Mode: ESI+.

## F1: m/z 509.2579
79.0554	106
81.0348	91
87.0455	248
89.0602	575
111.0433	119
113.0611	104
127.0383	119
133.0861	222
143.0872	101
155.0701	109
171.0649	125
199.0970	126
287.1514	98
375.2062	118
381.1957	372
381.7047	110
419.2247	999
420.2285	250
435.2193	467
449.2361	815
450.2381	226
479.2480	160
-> Likely formula C21H42O12 ([M+Na]+, ion C21H42NaO12+). Another ion of the same compound would help confirm this. Estimated probability 0.77. Retention time: 158 s.
Peak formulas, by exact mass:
  79.0554 C6H7+
  81.0348 C5H5O+
  87.0455 C4H7O2+
  89.0602 C4H9O2+
  111.0433 C6H7O2+
  113.0611 C6H9O2+
  127.0383 C6H7O3+
  155.0701 C8H11O3+
  171.0649 C8H11O4+
  199.0970 C10H15O4+
  419.2247 C18H36NaO9+ loss of C3H6O3
  435.2193 C18H36NaO10+ loss of C3H6O2
  449.2361 C19H38NaO10+ loss of C2H4O2
  479.2480 C20H40NaO11+ loss of CH2O

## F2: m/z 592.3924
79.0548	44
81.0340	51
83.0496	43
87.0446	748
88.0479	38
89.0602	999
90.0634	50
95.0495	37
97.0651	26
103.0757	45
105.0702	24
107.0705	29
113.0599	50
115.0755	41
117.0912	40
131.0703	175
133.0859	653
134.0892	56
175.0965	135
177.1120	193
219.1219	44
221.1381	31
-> Likely formula C26H54O13 ([M+NH4]+, ion C26H58NO13+). Class: Organooxygen compounds. Estimated probability 0.74. Retention time: 165 s.
Peak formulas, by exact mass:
  79.0548 C6H7+
  81.0340 C5H5O+
  83.0496 C5H7O+
  87.0446 C4H7O2+
  89.0602 C4H9O2+
  103.0757 C5H11O2+
  113.0599 C6H9O2+
  115.0755 C6H11O2+
  131.0703 C6H11O3+
  175.0965 C8H15O4+
  219.1219 C10H19O5+
Possible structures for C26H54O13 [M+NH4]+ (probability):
  CCOCCOCCOCCOCCOCCOCCOCCOCCOCCOCCOCCOCCO 0.30
  OCCOCCOCCOCCOCCOCCCCOCCOCCOCCOCCOCCOCCO 0.05
  not listed 0.65

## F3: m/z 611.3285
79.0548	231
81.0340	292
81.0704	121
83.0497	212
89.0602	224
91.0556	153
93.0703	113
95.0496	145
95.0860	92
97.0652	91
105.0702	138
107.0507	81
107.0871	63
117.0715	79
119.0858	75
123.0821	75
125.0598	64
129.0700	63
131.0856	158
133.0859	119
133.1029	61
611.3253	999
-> Likely formula C26H52O14 ([M+Na]+, ion C26H52NaO14+). Another ion of the same compound would help confirm this. Estimated probability 0.80. Retention time: 167 s.
Peak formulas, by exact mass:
  79.0548 C6H7+
  81.0340 C5H5O+
  81.0704 C6H9+
  83.0497 C5H7O+
  89.0602 C4H9O2+
  91.0556 C7H7+
  93.0703 C7H9+
  95.0496 C6H7O+
  95.0860 C7H11+
  97.0652 C6H9O+
  105.0702 C8H9+
  107.0507 C7H7O+
  107.0871 C8H11+
  119.0858 C9H11+
  125.0598 C7H9O2+
  129.0700 C10H9+
  131.0856 C10H11+
  611.3253 C26H52NaO14+ (precursor)

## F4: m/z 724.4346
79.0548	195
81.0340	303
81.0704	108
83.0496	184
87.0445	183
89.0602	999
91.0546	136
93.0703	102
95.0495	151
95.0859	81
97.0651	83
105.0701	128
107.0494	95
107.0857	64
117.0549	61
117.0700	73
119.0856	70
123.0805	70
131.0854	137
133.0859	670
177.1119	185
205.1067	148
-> Likely formula C31H62O17 ([M+NH4]+, ion C31H66NO17+). This scan alone may not settle the call. Estimated probability 0.77. Retention time: 170 s.
Peak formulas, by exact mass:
  79.0548 C6H7+
  81.0340 C5H5O+
  81.0704 C6H9+
  83.0496 C5H7O+
  87.0445 C4H7O2+
  89.0602 C4H9O2+
  91.0546 C7H7+
  93.0703 C7H9+
  95.0495 C6H7O+
  95.0859 C7H11+
  97.0651 C6H9O+
  105.0701 C8H9+
  107.0494 C7H7O+
  107.0857 C8H11+
  117.0549 C5H9O3+
  117.0700 C9H9+
  119.0856 C9H11+
  123.0805 C8H11O+
  131.0854 C10H11+
  205.1067 C9H17O5+
Possible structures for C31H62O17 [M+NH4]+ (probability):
  O=C(O)CCOCCOCCOCCOCCOCCOCCOCCOCCOCCOCCOCCOCCOCCOCCO 0.22
  COC(=O)COCCOCCOCCOCCOCCOCCOCCOCCOCCOCCOCCOCCOCCOCCO 0.14
  not listed 0.64

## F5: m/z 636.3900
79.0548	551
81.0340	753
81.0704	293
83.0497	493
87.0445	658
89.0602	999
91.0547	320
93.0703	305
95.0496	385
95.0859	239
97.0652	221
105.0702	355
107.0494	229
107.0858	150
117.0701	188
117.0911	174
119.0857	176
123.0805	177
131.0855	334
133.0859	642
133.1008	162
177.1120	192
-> By mass alone: 131.0855 C10H11+, 119.0857 C9H11+, 117.0701 C9H9+, 107.0858 C8H11+, 105.0702 C8H9+, 95.0859 C7H11+, 93.0703 C7H9+, 91.0547 C7H7+, 89.0602 C4H9O2+, 87.0445 C4H7O2+, 81.0704 C6H9+, 79.0548 C6H7+. Retention time: 172 s.

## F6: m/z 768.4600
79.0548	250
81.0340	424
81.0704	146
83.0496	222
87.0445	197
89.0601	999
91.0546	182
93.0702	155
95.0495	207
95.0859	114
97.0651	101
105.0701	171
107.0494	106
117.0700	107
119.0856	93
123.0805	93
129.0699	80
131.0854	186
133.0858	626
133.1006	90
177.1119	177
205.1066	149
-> Likely formula C33H66O18 ([M+NH4]+, ion C33H70NO18+). This scan alone may not settle the call. Estimated probability 0.70. Retention time: 173 s.
Peak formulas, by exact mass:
  79.0548 C6H7+
  81.0340 C5H5O+
  81.0704 C6H9+
  83.0496 C5H7O+
  87.0445 C4H7O2+
  89.0601 C4H9O2+
  91.0546 C7H7+
  93.0702 C7H9+
  95.0495 C6H7O+
  95.0859 C7H11+
  97.0651 C6H9O+
  105.0701 C8H9+
  107.0494 C7H7O+
  117.0700 C9H9+
  119.0856 C9H11+
  123.0805 C8H11O+
  129.0699 C10H9+
  131.0854 C10H11+
  205.1066 C9H17O5+
Possible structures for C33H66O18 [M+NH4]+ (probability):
  O=C(O)CCOCCOCCOCCOCCOCCOCCOCCOCCOCCOCCOCCOCCOCCOCCOCCO 0.11
  COC(=O)COCCOCCOCCOCCOCCOCCOCCOCCOCCOCCOCCOCCOCCOCCOCCO 0.09
  not listed 0.80

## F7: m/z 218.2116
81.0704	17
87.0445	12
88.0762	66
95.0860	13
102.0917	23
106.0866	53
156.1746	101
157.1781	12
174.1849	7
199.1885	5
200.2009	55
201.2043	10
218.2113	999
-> Tentatively 2-[2-hydroxyethyl(octyl)amino]ethanol, CCCCCCCCN(CCO)CCO (C12H27NO2, [M+H]+). Class: Organonitrogen compounds. Estimated probability 0.70. Retention time: 184 s.
Peak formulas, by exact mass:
  81.0704 C6H9+
  87.0445 C4H7O2+
  88.0762 C4H10NO+
  95.0860 C7H11+
  102.0917 C5H12NO+
  106.0866 C4H12NO2+
  156.1746 C10H22N+ loss of C2H6O2
  174.1849 C10H24NO+ loss of C2H4O
  200.2009 C12H26NO+ loss of H2O
  218.2113 C12H28NO2+ (precursor)
Possible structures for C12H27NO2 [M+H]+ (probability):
  2-[2-hydroxyethyl(octyl)amino]ethanol, CCCCCCCCN(CCO)CCO 0.70
  not listed 0.30

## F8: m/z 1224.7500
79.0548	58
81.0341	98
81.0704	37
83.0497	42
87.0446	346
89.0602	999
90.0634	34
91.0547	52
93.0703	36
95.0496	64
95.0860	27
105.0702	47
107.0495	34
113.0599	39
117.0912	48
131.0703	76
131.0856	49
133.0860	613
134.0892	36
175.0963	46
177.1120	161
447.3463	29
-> Likely formula C54H110O28 ([M+NH4]+, ion C54H114NO28+). Estimated probability 0.73. Retention time: 185 s.
Peak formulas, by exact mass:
  79.0548 C6H7+
  81.0341 C5H5O+
  83.0497 C5H7O+
  87.0446 C4H7O2+
  89.0602 C4H9O2+
  91.0547 C7H7+
  95.0496 C6H7O+
  105.0702 C8H9+
  117.0912 C6H13O2+
  131.0703 C6H11O3+
  131.0856 C10H11+
  175.0963 C8H15O4+
Possible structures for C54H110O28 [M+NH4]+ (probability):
  heptacosaethylene glycol, OCCOCCOCCOCCOCCOCCOCCOCCOCCOCCOCCOCCOCCOCCOCCOCCOCCOCCOCCOCCOCCOCCOCCOCCOCCOCCOCCO 0.30
  not listed 0.70

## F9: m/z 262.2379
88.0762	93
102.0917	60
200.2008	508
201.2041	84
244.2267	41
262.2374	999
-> Tentatively 2-[2-(2-hydroxyethoxy)ethyl-octylamino]ethanol, CCCCCCCCN(CCO)CCOCCO (C14H31NO3, [M+H]+). Class: Organonitrogen compounds. Estimated probability 0.59. Retention time: 186 s.
Peak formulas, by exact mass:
  88.0762 C4H10NO+
  102.0917 C5H12NO+
  200.2008 C12H26NO+ loss of C2H6O2
  244.2267 C14H30NO2+ loss of H2O
  262.2374 C14H32NO3+ (precursor)
Possible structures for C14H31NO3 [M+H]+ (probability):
  2-[2-(2-hydroxyethoxy)ethyl-octylamino]ethanol, CCCCCCCCN(CCO)CCOCCO 0.59
  not listed 0.41

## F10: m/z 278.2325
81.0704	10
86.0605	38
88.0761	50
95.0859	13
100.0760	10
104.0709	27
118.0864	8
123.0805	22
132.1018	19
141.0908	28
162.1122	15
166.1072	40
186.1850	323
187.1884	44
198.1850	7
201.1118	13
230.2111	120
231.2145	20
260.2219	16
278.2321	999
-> Likely formula C14H31NO4 ([M+H]+, ion C14H32NO4+). Class: Organonitrogen compounds. Estimated probability 0.89. Retention time: 192 s.
Peak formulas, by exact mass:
  86.0605 C4H8NO+
  88.0761 C4H10NO+
  95.0859 C7H11+
  104.0709 C4H10NO2+
  123.0805 C8H11O+
  132.1018 C6H14NO2+
  141.0908 C8H13O2+
  162.1122 C7H16NO3+
  166.1072 C6H16NO4+
  186.1850 C11H24NO+ loss of C3H8O3
  230.2111 C13H28NO2+ loss of CH4O2
  260.2219 C14H30NO3+ loss of H2O
  278.2321 C14H32NO4+ (precursor)
Possible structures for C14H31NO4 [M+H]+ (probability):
  CCCCCCCC[N+]([O-])(CCO)CCOCCO (in silico) 0.18
  3-[2,3-dihydroxypropyl(octyl)amino]propane-1,2-diol, CCCCCCCCN(CC(O)CO)CC(O)CO 0.04
  not listed 0.78

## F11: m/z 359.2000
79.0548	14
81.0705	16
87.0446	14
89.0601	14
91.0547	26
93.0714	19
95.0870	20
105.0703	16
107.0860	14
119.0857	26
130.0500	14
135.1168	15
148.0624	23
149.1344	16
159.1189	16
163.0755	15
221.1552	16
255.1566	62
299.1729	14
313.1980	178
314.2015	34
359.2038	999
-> By mass alone: 135.1168 C10H15+, 130.0500 C5H8NO3+, 119.0857 C9H11+, 107.0860 C8H11+, 105.0703 C8H9+, 95.0870 C7H11+, 93.0714 C7H9+, 91.0547 C7H7+, 89.0601 C4H9O2+, 87.0446 C4H7O2+, 81.0705 C6H9+, 79.0548 C6H7+. Retention time: 207 s.

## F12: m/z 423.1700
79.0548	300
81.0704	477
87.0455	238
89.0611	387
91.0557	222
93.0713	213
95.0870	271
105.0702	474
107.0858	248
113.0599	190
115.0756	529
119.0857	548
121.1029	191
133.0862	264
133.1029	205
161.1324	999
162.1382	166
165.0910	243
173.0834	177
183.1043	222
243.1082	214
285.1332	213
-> Neutral losses: C6H12O6 to 243.1082. By mass alone: 119.0857 C9H11+, 107.0858 C8H11+, 105.0702 C8H9+, 95.0870 C7H11+, 93.0713 C7H9+, 91.0557 C7H7+, 89.0611 C4H9O2+, 87.0455 C4H7O2+, 81.0704 C6H9+, 79.0548 C6H7+. Retention time: 207 s.

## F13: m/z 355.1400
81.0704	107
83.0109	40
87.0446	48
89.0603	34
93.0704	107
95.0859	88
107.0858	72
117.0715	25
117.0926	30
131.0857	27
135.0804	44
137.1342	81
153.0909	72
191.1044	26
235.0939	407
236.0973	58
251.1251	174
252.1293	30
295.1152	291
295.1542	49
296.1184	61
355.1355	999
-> Likely formula C15H24O8 ([M+Na]+, ion C15H24NaO8+). Estimated probability 0.76. Retention time: 209 s.
Peak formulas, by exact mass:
  81.0704 C6H9+
  83.0109 C2H4NaO2+
  87.0446 C4H7O2+
  89.0603 C4H9O2+
  93.0704 C7H9+
  95.0859 C7H11+
  107.0858 C8H11+
  117.0926 C6H13O2+
  131.0857 C10H11+
  135.0804 C9H11O+
  153.0909 C9H13O2+
  191.1044 C10H16NaO2+
  235.0939 C11H16NaO4+
  251.1251 C12H20NaO4+
  295.1152 C13H20NaO6+ loss of C2H4O2
  355.1355 C15H24NaO8+ (precursor)

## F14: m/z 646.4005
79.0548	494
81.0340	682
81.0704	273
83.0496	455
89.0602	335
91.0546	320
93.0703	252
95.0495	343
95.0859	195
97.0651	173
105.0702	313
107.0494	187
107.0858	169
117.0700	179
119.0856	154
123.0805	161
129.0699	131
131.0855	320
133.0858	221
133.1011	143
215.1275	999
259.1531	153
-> Likely formula C29H56O14 ([M+NH4]+, ion C29H60NO14+). This scan alone may not settle the call. Estimated probability 0.87. Retention time: 209 s.
Peak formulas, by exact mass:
  79.0548 C6H7+
  81.0340 C5H5O+
  81.0704 C6H9+
  83.0496 C5H7O+
  89.0602 C4H9O2+
  91.0546 C7H7+
  93.0703 C7H9+
  95.0495 C6H7O+
  95.0859 C7H11+
  97.0651 C6H9O+
  105.0702 C8H9+
  107.0494 C7H7O+
  107.0858 C8H11+
  117.0700 C9H9+
  119.0856 C9H11+
  123.0805 C8H11O+
  129.0699 C10H9+
  131.0855 C10H11+
  215.1275 C11H19O4+
  259.1531 C13H23O5+
Possible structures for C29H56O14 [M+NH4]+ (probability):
  C#CCOCCOCCOCCOCCOCCOCCOCCOCCOCCOCCOCCOCCOCCO 0.12
  O=C(O)CCCCCCCC(=O)OCCOCCOCCOCCOCCOCCOCCOCCOCCOCCO (in silico) 0.09
  not listed 0.79

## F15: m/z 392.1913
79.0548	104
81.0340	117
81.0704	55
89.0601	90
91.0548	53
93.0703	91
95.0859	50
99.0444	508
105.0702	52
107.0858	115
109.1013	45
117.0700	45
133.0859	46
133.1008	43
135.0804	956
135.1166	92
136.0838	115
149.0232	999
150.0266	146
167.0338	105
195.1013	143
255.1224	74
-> By mass alone: 107.0858 C8H11+, 105.0702 C8H9+, 93.0703 C7H9+, 91.0548 C7H7+, 89.0601 C4H9O2+, 81.0704 C6H9+, 79.0548 C6H7+. Retention time: 213 s.

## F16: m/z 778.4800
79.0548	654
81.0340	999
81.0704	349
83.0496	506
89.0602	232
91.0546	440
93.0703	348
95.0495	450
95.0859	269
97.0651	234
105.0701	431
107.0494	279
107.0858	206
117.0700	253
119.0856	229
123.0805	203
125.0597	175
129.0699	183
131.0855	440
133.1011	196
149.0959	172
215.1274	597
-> By mass alone: 131.0855 C10H11+, 129.0699 C10H9+, 119.0856 C9H11+, 117.0700 C9H9+, 107.0858 C8H11+, 105.0701 C8H9+, 95.0859 C7H11+, 93.0703 C7H9+, 91.0546 C7H7+, 89.0602 C4H9O2+, 81.0704 C6H9+, 79.0548 C6H7+. Retention time: 214 s.

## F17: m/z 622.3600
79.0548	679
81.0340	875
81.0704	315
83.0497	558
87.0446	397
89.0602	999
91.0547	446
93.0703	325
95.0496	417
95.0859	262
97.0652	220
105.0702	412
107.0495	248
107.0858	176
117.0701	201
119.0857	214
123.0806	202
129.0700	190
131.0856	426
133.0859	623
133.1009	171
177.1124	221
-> Candidate ion formulas, none certain: C33H52NO10+ (100% of fragment height). By mass alone: 131.0856 C10H11+, 129.0700 C10H9+, 119.0857 C9H11+, 117.0701 C9H9+, 107.0858 C8H11+, 105.0702 C8H9+, 95.0859 C7H11+, 93.0703 C7H9+, 91.0547 C7H7+, 89.0602 C4H9O2+, 87.0446 C4H7O2+, 81.0704 C6H9+, 79.0548 C6H7+. Retention time: 214 s.

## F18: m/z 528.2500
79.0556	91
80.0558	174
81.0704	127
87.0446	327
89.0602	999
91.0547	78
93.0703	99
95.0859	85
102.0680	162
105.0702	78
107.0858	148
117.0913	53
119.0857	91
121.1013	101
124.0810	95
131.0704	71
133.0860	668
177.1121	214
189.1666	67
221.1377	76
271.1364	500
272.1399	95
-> By mass alone: 121.1013 C9H13+, 119.0857 C9H11+, 107.0858 C8H11+, 105.0702 C8H9+, 95.0859 C7H11+, 93.0703 C7H9+, 91.0547 C7H7+, 89.0602 C4H9O2+, 87.0446 C4H7O2+, 81.0704 C6H9+, 79.0556 C6H7+. Retention time: 214 s.

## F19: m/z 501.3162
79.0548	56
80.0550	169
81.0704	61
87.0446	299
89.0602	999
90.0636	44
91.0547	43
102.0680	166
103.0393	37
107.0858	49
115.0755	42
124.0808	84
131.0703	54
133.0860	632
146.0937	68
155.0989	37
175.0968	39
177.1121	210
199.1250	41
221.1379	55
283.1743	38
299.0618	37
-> Candidate ion formulas, none certain: C25H45N2O8+ (84% of fragment height). By mass alone: 89.0602 C4H9O2+, 87.0446 C4H7O2+, 81.0704 C6H9+, 79.0548 C6H7+. Retention time: 215 s.

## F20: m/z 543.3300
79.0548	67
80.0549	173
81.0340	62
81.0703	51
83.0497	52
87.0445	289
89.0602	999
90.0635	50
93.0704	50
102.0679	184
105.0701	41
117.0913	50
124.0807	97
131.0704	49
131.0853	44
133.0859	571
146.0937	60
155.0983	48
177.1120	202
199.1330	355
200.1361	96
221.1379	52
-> Candidate ion formulas, none certain: C32H47O7+ (80% of fragment height). By mass alone: 89.0602 C4H9O2+, 87.0445 C4H7O2+, 81.0703 C6H9+, 79.0548 C6H7+. Retention time: 216 s.

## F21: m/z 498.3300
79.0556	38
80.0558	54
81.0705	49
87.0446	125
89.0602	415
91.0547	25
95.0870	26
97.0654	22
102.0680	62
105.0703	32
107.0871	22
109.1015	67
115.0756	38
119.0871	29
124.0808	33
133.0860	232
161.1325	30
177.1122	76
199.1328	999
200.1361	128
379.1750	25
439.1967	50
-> Ion formula probably C23H48NO10+. Estimated probability 0.78. Retention time: 216 s.
Peak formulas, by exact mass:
  81.0705 C6H9+
  87.0446 C4H7O2+
  89.0602 C4H9O2+
  109.1015 C8H13+
  199.1328 C11H19O3+

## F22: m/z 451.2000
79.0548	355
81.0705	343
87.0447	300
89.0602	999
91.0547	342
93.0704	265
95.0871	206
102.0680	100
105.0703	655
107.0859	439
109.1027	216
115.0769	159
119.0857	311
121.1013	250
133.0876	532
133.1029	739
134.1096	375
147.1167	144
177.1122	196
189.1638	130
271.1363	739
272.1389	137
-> Ion formula probably C20H35O9S+. Estimated probability 0.88. Retention time: 218 s.
Peak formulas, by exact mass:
  79.0548 C6H7+
  81.0705 C6H9+
  87.0447 C4H7O2+
  89.0602 C4H9O2+
  91.0547 C7H7+
  93.0704 C7H9+
  95.0871 C7H11+
  105.0703 C8H9+
  107.0859 C8H11+
  109.1027 C8H13+
  115.0769 C6H11O2+
  119.0857 C9H11+
  121.1013 C9H13+
  134.1096 C10H14+•
  147.1167 C11H15+
  189.1638 C14H21+
  271.1363 C14H23O3S+

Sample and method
Organism or sample type: Homo sapiens
Acquired on: Q Exactive
Preparation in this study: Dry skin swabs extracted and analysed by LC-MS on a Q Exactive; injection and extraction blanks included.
Time: 6 days since placement
Clinical group: post rupture
Material: skin swab, left hip (dry swab)
Study: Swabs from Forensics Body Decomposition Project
Tags: Corpse, Swab, Decomposition
MassIVE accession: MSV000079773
